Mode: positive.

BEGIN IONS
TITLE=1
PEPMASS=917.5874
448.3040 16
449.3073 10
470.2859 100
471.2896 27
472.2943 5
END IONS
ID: Ion formula probably C52H82N2NaO10+. Estimated probability 0.72. Elutes at 291 s.

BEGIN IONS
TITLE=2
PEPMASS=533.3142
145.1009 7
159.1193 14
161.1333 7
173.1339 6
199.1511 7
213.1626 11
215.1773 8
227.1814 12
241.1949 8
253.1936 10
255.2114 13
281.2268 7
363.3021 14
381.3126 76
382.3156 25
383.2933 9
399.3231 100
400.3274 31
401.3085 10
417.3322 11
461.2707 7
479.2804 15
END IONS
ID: Ion formula C27H49O8S+; adduct and structure open. Some main peaks are unassigned, so the spectrum may be mixed. Elutes at 293 s.

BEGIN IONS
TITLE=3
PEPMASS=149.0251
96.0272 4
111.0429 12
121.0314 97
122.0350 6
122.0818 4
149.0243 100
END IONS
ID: Neutral losses: CO to 121.0314. Tentative formulas, best first: C5H9O3S+ 0.35. Elutes at 295 s.

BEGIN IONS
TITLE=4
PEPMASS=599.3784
135.1183 15 C10H15+
147.1193 13
149.1345 14 C11H17+
161.1320 15 C12H17+
163.1497 12 C12H19+
175.1484 14 C13H19+
187.1493 11 C14H19+
189.1660 19 C14H21+
203.1794 20 C15H23+
215.1796 23 C16H23+
229.1974 14 C17H25+
241.1936 15 C18H25+
243.2096 14 C18H27+
255.2092 20 C19H27+
325.2867 18 C24H37+
351.3018 62
352.3052 19
369.3118 68
370.3149 15
387.3241 100 C26H43O2+
388.3287 30
416.3169 12
END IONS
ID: Likely formula C32H54O10 ([M+H]+, ion C32H55O10+). Class: Steroids and steroid derivatives. Estimated probability 0.77. Elutes at 295 s.

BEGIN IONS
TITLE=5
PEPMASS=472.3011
159.1195 1
187.1484 2
211.1447 2
213.1655 2 C16H21+
215.1821 2 C16H23+
229.1614 2 C16H21O+
252.1616 2 C14H22NO3+
339.2675 3
340.2625 1 C21H35NNaO+
381.3106 3 C25H42NaO+ loss of CHNO4
397.2671 10
398.2688 4
399.3264 1
414.2979 3
415.2965 4
416.2899 2
452.2463 2
454.2007 2
454.2872 7
455.3018 2
470.2650 2
472.3016 100 C26H43NNaO5+ (precursor)
END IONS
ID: Ion formula C26H43NNaO5+; adduct and structure open. Class: Steroids and steroid derivatives. A better scan would help confirm this. Estimated probability 0.91. Elutes at 307 s.

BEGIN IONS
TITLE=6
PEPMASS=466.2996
121.1030 37 C9H13+
126.0244 100
135.1187 41 C10H15+
149.1333 37 C11H17+
158.0826 43 C7H12NO3+
159.1191 34
161.1349 32 C9H21S+
199.1486 40 C15H19+
201.1657 33
208.0639 36 C7H14NO4S+
209.1320 50 C16H17+
213.1645 59 C16H21+
215.1787 30 C16H23+
227.1443 52 C16H19O+
227.1803 38 C17H23+
241.1962 29 C18H25+
319.2403 45 C24H31+
323.2743 42 C24H35+
337.2531 86 C24H33O+
341.2830 46 C24H37O+
412.2836 84 C26H38NO3+ loss of H6OS
414.2981 65 C26H40NO3+ loss of H4OS
END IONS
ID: Ion formula C26H44NO4S+; adduct and structure open. Class: Steroids and steroid derivatives. Estimated probability 1.00. Elutes at 316 s.

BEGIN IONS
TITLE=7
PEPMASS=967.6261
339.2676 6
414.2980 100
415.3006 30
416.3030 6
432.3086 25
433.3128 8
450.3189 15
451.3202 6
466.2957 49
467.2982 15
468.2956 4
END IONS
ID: Ion formula probably C53H88N2NaO12+. Another ion of the same compound would help confirm this. Estimated probability 0.68. Elutes at 319 s.

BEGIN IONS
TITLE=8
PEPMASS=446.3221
145.1024 64 C11H13+
147.1187 44 C11H15+
159.1196 51
161.1365 45
173.0994 40
175.1486 42 C13H19+
185.1344 41 C14H17+
199.1484 47 C15H19+
201.1651 51 C15H21+
210.1392 36
211.1479 69 C16H19+
213.1629 48 C16H21+
215.1798 62 C16H23+
229.1576 37 C16H21O+
254.2047 46
309.2549 94
321.2564 89 C24H33+
339.2660 100 C24H35O+
355.2598 42
369.2408 44 C24H33O3+ loss of C3H11NO
414.2961 68
427.2837 70
END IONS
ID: Ion formula probably C27H44NO4+. Estimated probability 0.60. Elutes at 325 s.

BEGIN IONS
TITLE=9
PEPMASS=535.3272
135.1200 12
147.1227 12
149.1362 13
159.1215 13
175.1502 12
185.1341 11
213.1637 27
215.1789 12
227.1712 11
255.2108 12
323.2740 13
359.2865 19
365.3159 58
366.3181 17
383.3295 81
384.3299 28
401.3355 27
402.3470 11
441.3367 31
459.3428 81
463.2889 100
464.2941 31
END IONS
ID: Ion formula probably C27H51O8S+. Another ion of the same compound would help confirm this. Elutes at 327 s.

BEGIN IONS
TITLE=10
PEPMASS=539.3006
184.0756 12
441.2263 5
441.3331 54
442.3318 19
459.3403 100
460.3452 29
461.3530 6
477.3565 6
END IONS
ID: Likely formula C27H48O7S ([M+Na]+, ion C27H48NaO7S+). Elutes at 328 s.

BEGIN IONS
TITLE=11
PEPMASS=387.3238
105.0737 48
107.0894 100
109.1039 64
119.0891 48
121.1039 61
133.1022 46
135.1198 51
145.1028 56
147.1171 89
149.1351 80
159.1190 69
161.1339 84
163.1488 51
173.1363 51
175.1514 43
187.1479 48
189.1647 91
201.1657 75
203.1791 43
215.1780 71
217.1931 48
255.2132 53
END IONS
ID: Likely formula C26H46O4 ([M+H-2H2O]+, ion C26H43O2+). Elutes at 332 s.

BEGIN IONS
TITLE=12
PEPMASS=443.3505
105.0737 5
109.1028 5 C8H13+
121.1038 13
133.1064 7
135.1191 5
147.1191 6 C11H15+
149.1322 6 C11H17+
163.1491 4 C12H19+
175.1496 10 C13H19+
177.1648 100 C13H21+
178.1675 9
187.1515 10
189.1647 18 C14H21+
191.1796 4 C14H23+
199.1488 6 C15H19+
201.1644 5 C15H21+
203.1473 6
203.1819 29 C15H23+
204.1855 5
213.1640 6 C16H21+
215.1763 5
369.2750 5
END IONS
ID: Likely formula C29H46O3 ([M+H]+, ion C29H47O3+). Class: Prenol lipids. Estimated probability 0.82. Elutes at 336 s.

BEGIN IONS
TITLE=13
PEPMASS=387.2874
107.0905 21
115.0790 23
133.1027 20 C10H13+
145.1051 51
147.1157 27 C11H15+
157.1025 32 C12H13+
159.1183 42 C12H15+
171.1186 22 C13H15+
183.1177 26 C14H15+
185.1340 36 C14H17+
199.1482 49 C15H19+
209.1319 35 C16H17+
211.1502 37 C16H19+
213.1651 65 C16H21+
227.1453 55 C16H19O+
227.1825 42 C17H23+
239.1806 32 C18H23+
241.1960 28 C18H25+
254.2043 19
337.2511 20 C24H33O+ loss of CH6O2
369.2753 100
370.2774 26
END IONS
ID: Ion formula C25H39O3+; adduct and structure open. Class: Steroids and steroid derivatives. Estimated probability 1.00. Elutes at 340 s.

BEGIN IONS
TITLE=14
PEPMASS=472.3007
109.1047 4
133.1033 4 C10H13+
135.1183 3 C10H15+
149.1360 3
161.1362 6
173.1349 4 C13H17+
175.1481 4 C13H19+
177.1280 4 C12H17O+
187.1506 4 C14H19+
189.1643 5 C14H21+
201.1652 11 C15H21+
213.1670 4
215.1830 4
255.2122 4 C19H27+
321.2555 6 C24H33+
339.2654 9
397.2703 10
454.2939 10 C28H40NO4+ loss of H2O
455.3088 12
456.3188 4
470.2800 8
472.3024 100 C28H42NO5+ (precursor)
END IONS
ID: Ion formula C28H42NO5+; adduct and structure open. A better scan would help confirm this. Estimated probability 0.91. Elutes at 351 s.

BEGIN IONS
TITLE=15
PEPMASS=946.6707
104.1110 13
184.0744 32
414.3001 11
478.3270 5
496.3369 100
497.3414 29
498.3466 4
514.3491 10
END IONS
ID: Ion formula probably C51H97NO12P+. Estimated probability 0.63. Elutes at 356 s.

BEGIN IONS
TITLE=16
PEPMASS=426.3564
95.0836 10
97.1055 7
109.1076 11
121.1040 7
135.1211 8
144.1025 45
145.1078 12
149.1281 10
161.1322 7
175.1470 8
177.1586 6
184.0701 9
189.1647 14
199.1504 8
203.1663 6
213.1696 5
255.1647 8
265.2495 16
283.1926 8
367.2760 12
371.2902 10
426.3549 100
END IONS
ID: Ion formula probably C25H48NO4+. Elutes at 366 s.

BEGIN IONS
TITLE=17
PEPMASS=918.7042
184.0766 6 C12H10NO+
337.2510 14 C24H33O+
355.2638 11 C24H35O2+
397.3069 78
398.3124 23
412.2812 11
414.2866 11 C22H40NO6+
415.3179 100 C27H43O3+
416.3239 37
417.3279 5
427.2823 12 C27H39O4+
433.3285 18 C27H45O4+
434.3303 7
450.3139 5
451.3409 10
470.2846 10 C35H36N+
472.3024 76
473.3185 73 C36H41+
474.3297 5
488.2815 5 C31H38NO4+
514.3417 15 C27H48NO8+
515.3387 6 C31H47O6+
END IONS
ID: Likely formula C27H46O5 ([2M+NH4]+, ion C54H96NO10+). Class: Steroids and steroid derivatives. Another ion of the same compound would help confirm this. Estimated probability 0.88. Elutes at 372 s.

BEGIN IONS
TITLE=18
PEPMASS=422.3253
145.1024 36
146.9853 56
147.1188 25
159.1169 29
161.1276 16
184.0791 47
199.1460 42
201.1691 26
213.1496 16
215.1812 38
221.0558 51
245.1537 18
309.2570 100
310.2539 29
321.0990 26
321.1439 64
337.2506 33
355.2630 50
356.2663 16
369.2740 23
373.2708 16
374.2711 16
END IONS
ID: Ion formula C25H44NO4+; adduct and structure open. Elutes at 374 s.

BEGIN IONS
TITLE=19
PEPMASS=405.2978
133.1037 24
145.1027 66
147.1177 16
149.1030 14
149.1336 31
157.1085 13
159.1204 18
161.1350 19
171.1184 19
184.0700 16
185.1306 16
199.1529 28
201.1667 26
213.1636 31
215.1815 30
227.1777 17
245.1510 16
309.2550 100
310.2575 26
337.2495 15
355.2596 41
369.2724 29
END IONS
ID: Ion formula C25H41O4+; adduct and structure open. A better scan would help confirm this. Elutes at 374 s.

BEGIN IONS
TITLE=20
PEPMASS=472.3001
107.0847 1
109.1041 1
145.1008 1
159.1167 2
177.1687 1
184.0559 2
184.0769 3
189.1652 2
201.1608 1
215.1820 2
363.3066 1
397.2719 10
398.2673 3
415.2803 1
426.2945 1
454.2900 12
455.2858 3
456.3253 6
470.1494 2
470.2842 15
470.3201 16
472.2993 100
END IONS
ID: Neutral losses: H2O to 454.2900, C2H5NO2 to 397.2719. Elutes at 376 s.

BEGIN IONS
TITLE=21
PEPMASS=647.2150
149.0261 25
245.0756 6 C15H14ClO+
277.1432 13
299.1242 56
300.1257 9
335.1036 100
336.1116 13
337.0969 19
END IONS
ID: Likely formula C16H21ClO4 ([2M+Na]+, ion C32H42Cl2NaO8+). Another ion of the same compound would help confirm this. Estimated probability 0.77. Elutes at 380 s.

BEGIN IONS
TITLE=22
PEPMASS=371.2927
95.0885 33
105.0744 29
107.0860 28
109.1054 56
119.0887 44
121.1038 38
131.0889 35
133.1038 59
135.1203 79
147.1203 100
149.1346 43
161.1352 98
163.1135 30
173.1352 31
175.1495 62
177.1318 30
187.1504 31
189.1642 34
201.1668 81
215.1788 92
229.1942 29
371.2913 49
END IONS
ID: Ion formula probably C25H39O2+. Another ion of the same compound would help confirm this. Some main peaks are unassigned, so the spectrum may be mixed. Elutes at 386 s.

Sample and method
Source given for the study: animalia
Instrument: maXis
Preparation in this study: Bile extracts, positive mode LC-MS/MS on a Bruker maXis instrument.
Sample metadata: method: positive mode LC-MS/MS, maXis; material: bile
Study: Bile Extracts from over 1600 animals Positive mode
